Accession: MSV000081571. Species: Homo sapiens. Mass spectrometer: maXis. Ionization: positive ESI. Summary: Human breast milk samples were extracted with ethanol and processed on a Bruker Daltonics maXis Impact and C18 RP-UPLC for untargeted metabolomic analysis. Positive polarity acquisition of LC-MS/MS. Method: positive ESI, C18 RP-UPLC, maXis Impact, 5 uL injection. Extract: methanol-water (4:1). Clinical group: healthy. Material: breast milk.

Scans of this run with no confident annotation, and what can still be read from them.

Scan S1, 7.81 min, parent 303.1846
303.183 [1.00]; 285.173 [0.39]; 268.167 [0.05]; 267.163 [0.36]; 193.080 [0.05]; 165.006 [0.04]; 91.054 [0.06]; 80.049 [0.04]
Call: Precursor loses 2 H2O to 267.163. By mass alone: 91.054 C7H7+, 80.049 C5H6N+. Often a marker: 91.054 (benzyl or tropylium); isomers are possible.

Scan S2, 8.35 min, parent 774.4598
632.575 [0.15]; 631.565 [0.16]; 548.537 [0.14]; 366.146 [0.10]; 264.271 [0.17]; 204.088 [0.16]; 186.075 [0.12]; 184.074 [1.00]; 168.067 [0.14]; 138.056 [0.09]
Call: By mass alone: 168.067 C8H10NO3+, 138.056 C7H8NO2+.

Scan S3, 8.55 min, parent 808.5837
808.585 [0.97] (C44H84NNaO8P+ (precursor)); 750.515 [0.43]; 749.509 [0.84] (C41H75NaO8P+ (loss of C3H9N)); 626.519 [0.39]; 625.518 [1.00]; 604.537 [0.20]; 603.536 [0.41]; 184.073 [0.30]; 164.993 [0.12] (C2H7NaO5P+); 146.982 [0.96] (C2H5NaO4P+)
Call: Ion formula C44H84NNaO8P+; adduct and structure open.

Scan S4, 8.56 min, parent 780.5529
780.552 [0.70] (C42H80NNaO8P+ (precursor)); 722.543 [0.25]; 722.483 [0.23]; 721.479 [0.61] (C39H71NaO8P+ (loss of C3H9N)); 598.549 [0.29]; 598.492 [0.33]; 597.486 [0.83]; 575.505 [0.32] (C37H67O4+); 184.073 [0.26]; 146.982 [1.00] (C2H5NaO4P+)
Call: Tentatively the lipid PC 34:2 (C42H80NO8P, [M+Na]+).

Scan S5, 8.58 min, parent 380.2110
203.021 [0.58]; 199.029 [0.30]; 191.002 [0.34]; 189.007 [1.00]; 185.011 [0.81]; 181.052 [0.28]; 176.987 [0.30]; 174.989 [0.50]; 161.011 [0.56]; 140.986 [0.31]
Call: Reads as metal adduct ion.

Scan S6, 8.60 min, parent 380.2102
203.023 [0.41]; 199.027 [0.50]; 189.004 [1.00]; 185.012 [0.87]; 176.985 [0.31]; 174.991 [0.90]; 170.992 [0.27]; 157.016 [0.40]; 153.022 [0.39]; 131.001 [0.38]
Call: Reads as metal adduct ion.

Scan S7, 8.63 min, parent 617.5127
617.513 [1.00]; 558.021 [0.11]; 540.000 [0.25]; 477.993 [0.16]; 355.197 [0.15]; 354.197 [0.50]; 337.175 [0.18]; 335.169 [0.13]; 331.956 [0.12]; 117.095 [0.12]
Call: Ion formula C37H70NaO5+; adduct and structure open. A better scan would help confirm this. Much of the strong signal is not assigned to this ion.

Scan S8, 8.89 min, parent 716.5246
579.523 [0.08]; 578.522 [0.28]; 577.520 [0.58] (C37H69O4+); 576.515 [0.16] (C33H71NO4P+); 575.505 [1.00] (C37H67O4+); 339.291 [0.10]; 311.259 [0.09] (C19H35O3+); 265.254 [0.19] (C18H33O+); 184.074 [0.61] (C5H15NO4P+); 109.101 [0.07] (C8H13+)
Call: Ion formula C39H75NO8P+; adduct and structure open. A better scan would help confirm this.

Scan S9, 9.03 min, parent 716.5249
713.567 [0.04]; 578.531 [0.07]; 577.517 [0.31]; 576.510 [0.45]; 575.505 [1.00] (C37H67O4+); 280.264 [0.04] (C18H34NO+); 265.252 [0.08]; 239.240 [0.06]; 219.208 [0.04]; 184.074 [0.17] (C5H15NO4P+)
Call: Ion formula C39H75NO8P+; adduct and structure open. Class: Glycerophospholipids. A better scan would help confirm this.

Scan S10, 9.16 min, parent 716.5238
577.516 [0.13]; 576.508 [0.33]; 575.505 [1.00] (C37H67O4+); 337.273 [0.03]; 306.278 [0.04]; 263.237 [0.07] (C18H31O+); 239.240 [0.03]; 184.073 [0.06] (C5H15NO4P+); 109.104 [0.03]; 95.085 [0.03]
Call: Ion formula C39H75NO8P+; adduct and structure open. Class: Glycerophospholipids. A better scan would help confirm this.

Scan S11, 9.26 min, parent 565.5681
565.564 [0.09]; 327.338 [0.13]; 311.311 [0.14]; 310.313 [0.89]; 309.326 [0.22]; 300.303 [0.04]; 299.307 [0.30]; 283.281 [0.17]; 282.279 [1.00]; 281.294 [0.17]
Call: Ion formula C36H73N2O2+; adduct and structure open. A better scan would help confirm this.

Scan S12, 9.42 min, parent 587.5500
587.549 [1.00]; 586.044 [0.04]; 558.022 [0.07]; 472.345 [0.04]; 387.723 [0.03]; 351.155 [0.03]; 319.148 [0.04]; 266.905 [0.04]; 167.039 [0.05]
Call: Ion formula probably C36H72N2NaO2+. Another ion of the same compound would help confirm this.

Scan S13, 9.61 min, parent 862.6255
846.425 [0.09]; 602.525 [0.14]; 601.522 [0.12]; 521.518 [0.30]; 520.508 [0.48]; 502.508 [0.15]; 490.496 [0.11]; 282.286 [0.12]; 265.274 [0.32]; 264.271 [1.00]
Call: Ion formula C46H88NO13+; adduct and structure open.

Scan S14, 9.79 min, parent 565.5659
563.366 [0.04]; 328.337 [0.04]; 327.338 [0.30] (C20H43N2O+); 311.314 [0.20]; 310.311 [0.76] (C20H40NO+); 309.325 [0.17]; 299.305 [0.32]; 283.284 [0.16]; 282.280 [1.00] (C18H36NO+); 281.294 [0.13]
Call: Likely N-[2-(hexadecanoylamino)ethyl]octadecanamide, CCCCCCCCCCCCCCCCCC(=O)NCCNC(=O)CCCCCCCCCCCCCCC or a close isomer (C36H72N2O2, [M+H]+). A better scan would help confirm this.
Chance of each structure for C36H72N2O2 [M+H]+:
N-[2-(hexadecanoylamino)ethyl]octadecanamide, CCCCCCCCCCCCCCCCCC(=O)NCCNC(=O)CCCCCCCCCCCCCCC 0.74
none of these 0.26

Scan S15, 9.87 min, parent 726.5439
362.275 [0.12]; 361.277 [0.28] (C26H35N+•); 339.291 [0.23] (C21H39O3+); 338.286 [0.21] (C24H36N+); 337.274 [1.00] (C21H37O3+); 279.265 [0.14]; 266.293 [0.11]; 184.074 [0.23] (C5H15NO4P+); 133.103 [0.12]; 109.100 [0.13]
Call: C41H77NO7P+; most likely C41H76NO7P as [M+H]+. No structure assigned. Class: Glycerophospholipids.

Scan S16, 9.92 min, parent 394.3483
394.348 [1.00] (C28H44N+ (precursor)); 355.252 [0.01]; 323.262 [0.03] (C23H33N+•); 322.254 [0.04] (C23H32N+ (loss of C5H12)); 269.144 [0.01]; 252.176 [0.02]; 145.099 [0.01]; 144.139 [0.01]; 135.099 [0.01]; 134.098 [0.16] (C9H12N+)
Call: [M+H]+ of C28H43N; best candidate, uncertain: DODPA, CC(C)(C)CC(C)(C)c1ccc(Nc2ccc(C(C)(C)CC(C)(C)C)cc2)cc1.
Chance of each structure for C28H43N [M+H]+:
DODPA, CC(C)(C)CC(C)(C)c1ccc(Nc2ccc(C(C)(C)CC(C)(C)C)cc2)cc1 0.69
CCCCCC(C)(C)c1ccc(Nc2ccc(C(C)(C)CCCCC)cc2)cc1 0.12
CCC(C)(C)C(C)(C)c1ccc(Nc2ccc(C(C)(C)C(C)(C)CC)cc2)cc1 0.04
none of these 0.15

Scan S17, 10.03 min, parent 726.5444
361.276 [0.18] (C26H35N+•); 339.287 [0.41]; 338.284 [0.34] (C24H36N+); 337.275 [1.00] (C21H37O3+); 262.252 [0.24]; 191.181 [0.12] (C14H23+); 184.072 [0.15]; 179.179 [0.11]; 135.115 [0.11]; 133.104 [0.10]
Call: Ion formula probably C41H77NO7P+.

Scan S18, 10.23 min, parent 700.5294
429.087 [0.11]; 364.259 [0.15]; 338.273 [0.11]; 337.275 [1.00] (C21H37O3+); 279.269 [0.17] (C19H35O+); 264.265 [0.09]; 245.229 [0.10]; 184.072 [0.12]; 123.121 [0.14]; 102.071 [0.09]
Call: Ion formula C39H75NO7P+; adduct and structure open. A better scan would help confirm this.

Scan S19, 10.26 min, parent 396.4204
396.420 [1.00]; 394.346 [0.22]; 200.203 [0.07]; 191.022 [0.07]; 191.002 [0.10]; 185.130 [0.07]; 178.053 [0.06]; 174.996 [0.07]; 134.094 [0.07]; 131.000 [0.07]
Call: Ion formula C26H54NO+; adduct and structure open. A better scan would help confirm this.

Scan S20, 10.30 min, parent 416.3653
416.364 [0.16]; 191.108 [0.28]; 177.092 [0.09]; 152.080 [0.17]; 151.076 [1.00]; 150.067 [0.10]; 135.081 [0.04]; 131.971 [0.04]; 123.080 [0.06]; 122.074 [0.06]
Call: By mass alone: 151.076 C9H11O2+, 123.080 C8H11O+.

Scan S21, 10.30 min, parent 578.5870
561.587 [0.14]; 560.573 [0.35]; 312.323 [0.26]; 310.304 [0.06]; 296.259 [0.06] (C18H34NO2+); 282.274 [0.11]; 267.286 [0.28]; 266.285 [1.00] (C18H36N+); 175.135 [0.06]; 87.041 [0.06]
Call: Ion formula C38H76NO2+; adduct and structure open. A better scan would help confirm this.

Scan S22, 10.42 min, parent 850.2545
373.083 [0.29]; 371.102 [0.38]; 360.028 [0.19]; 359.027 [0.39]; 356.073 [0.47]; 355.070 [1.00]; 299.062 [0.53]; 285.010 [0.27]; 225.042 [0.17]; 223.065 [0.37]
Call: Reads as siloxane background ion.

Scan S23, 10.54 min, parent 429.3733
219.138 [0.09] (C14H19O2+); 205.123 [0.16] (C13H17O2+); 191.107 [0.18] (C12H15O2+); 177.091 [0.15] (C11H13O2+); 175.114 [0.08]; 166.096 [0.10]; 165.091 [1.00] (C10H13O2+); 164.084 [0.10] (C10H12O2+•); 163.111 [0.09] (C11H15O+); 149.095 [0.14]
Call: C29H49O2+; most likely C29H48O2 as [M+H]+. No structure assigned.
Chance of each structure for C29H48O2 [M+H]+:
C=C(C)CCCC(C)CCCC(C)CCCC1(C)CCc2c(C)c(O)c(C)c(C)c2O1 0.30
C=C(C)C(CCC(C)CCCC(C)C)CCC1(C)CCc2c(C)c(O)c(C)c(C)c2O1 0.03
none of these 0.67

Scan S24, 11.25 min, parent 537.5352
537.531 [0.03] (C34H69N2O2+ (precursor)); 339.188 [0.03]; 300.310 [0.03]; 299.306 [0.19] (C18H39N2O+); 284.287 [0.03]; 283.282 [0.19]; 282.280 [1.00] (C18H36NO+); 281.295 [0.19]; 254.253 [0.03]; 203.018 [0.03]
Call: Tentatively N-[2-(hexadecanoylamino)ethyl]hexadecanamide, CCCCCCCCCCCCCCCC(=O)NCCNC(=O)CCCCCCCCCCCCCCC or a related isomer (C34H68N2O2, [M+H]+).
Chance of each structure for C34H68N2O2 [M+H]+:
N-[2-(hexadecanoylamino)ethyl]hexadecanamide, CCCCCCCCCCCCCCCC(=O)NCCNC(=O)CCCCCCCCCCCCCCC 0.67
none of these 0.33

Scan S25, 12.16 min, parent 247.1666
190.111 [0.02]; 189.115 [0.04] (C10H13N4+ (loss of C2H6N2)); 166.122 [0.02]; 165.114 [0.05] (C8H13N4+ (loss of C4H6N2)); 149.091 [0.05]; 148.086 [0.30]; 125.090 [0.14]; 124.087 [1.00] (C6H10N3+); 108.064 [0.02]; 107.061 [0.15] (C6H7N2+)
Call: Ion formula C12H19N6+; adduct and structure open. A better scan would help confirm this.

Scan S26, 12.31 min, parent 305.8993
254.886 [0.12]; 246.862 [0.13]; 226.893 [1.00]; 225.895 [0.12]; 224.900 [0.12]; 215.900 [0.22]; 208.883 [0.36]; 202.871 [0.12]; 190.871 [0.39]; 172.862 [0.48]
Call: Reads as inorganic or metal-containing ion.

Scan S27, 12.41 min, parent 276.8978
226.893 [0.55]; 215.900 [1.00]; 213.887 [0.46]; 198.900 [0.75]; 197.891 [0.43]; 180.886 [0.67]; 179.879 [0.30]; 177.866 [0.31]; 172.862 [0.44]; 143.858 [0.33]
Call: Reads as inorganic or metal-containing ion.
